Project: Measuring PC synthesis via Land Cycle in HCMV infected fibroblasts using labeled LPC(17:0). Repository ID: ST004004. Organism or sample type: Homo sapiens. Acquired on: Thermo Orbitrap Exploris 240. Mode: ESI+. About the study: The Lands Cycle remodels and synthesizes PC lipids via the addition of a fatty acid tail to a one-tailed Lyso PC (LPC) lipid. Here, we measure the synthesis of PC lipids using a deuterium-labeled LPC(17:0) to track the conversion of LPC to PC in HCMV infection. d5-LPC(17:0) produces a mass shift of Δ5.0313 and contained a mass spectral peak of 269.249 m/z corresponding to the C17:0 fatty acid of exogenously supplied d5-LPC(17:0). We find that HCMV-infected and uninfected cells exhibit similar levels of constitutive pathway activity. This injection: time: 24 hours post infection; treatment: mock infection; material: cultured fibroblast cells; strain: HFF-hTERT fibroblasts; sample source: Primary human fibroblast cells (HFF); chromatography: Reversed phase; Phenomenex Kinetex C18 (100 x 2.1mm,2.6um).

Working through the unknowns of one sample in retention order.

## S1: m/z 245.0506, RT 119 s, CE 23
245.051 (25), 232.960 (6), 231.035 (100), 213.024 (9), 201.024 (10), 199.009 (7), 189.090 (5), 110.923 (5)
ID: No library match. Ranked ion formulas (unconfirmed): C10H14ClN2OS+ (73% of fragment height).

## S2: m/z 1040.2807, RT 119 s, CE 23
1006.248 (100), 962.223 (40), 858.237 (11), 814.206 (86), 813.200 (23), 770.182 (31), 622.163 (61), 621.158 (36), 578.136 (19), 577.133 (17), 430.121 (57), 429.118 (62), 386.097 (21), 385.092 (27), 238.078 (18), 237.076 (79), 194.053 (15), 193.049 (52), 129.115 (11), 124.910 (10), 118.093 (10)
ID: Best ion formula, uncertain: C52H50NO22+. This scan alone may not settle the call.
Assigned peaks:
- m/z 193.049 C10H9O4+
- m/z 237.076 C12H13O5+
- m/z 385.092 C20H17O8+
- m/z 429.118 C22H21O9+
- m/z 577.133 C30H25O12+
- m/z 578.136 C22H28NO17+
- m/z 621.158 C32H29O13+
- m/z 622.163 C24H32NO18+
- m/z 770.182 C40H34O16+•
- m/z 814.206 C49H34O12+•
- m/z 962.223 C50H42O20+•

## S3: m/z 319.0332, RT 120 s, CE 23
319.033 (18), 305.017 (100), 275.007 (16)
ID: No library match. Ranked ion formulas (unconfirmed): C8H15O11S+ (78% of fragment height). If C8H15O11S+: peaks explained: 305.017 C7H13O11S+, 275.007 C6H11O10S+.

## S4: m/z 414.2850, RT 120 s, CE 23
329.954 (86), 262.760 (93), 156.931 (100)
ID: Best ion formula, uncertain: C22H40NO6+. This ion alone may not settle the call.

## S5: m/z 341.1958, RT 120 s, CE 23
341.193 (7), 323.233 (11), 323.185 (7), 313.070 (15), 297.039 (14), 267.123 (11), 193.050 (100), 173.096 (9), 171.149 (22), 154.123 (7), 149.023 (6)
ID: Best ion formula, uncertain: C18H29O6+. This ion alone may not settle the call.

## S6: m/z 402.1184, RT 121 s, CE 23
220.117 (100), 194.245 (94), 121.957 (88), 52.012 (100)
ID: Best ion formula, uncertain: C20H20NO8+. This ion alone may not settle the call. Much of the strong signal is not assigned to this ion.

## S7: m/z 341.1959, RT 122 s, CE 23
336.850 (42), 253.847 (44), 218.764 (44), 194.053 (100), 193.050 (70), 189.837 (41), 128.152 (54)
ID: Best ion formula, uncertain: C18H29O6+. This ion alone may not settle the call. Much of the strong signal is not assigned to this ion.

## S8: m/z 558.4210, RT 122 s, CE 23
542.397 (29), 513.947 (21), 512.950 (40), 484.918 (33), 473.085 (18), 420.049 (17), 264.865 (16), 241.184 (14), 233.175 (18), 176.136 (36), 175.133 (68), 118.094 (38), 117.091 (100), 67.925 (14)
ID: [M+NH4]+ of C27H56O10; a weak lead is PPG (9), CC(O)COC(C)COC(C)COC(C)COC(C)COC(C)COC(C)COC(C)COC(C)CO or something close to it. Much of the strong signal is not assigned to this ion.
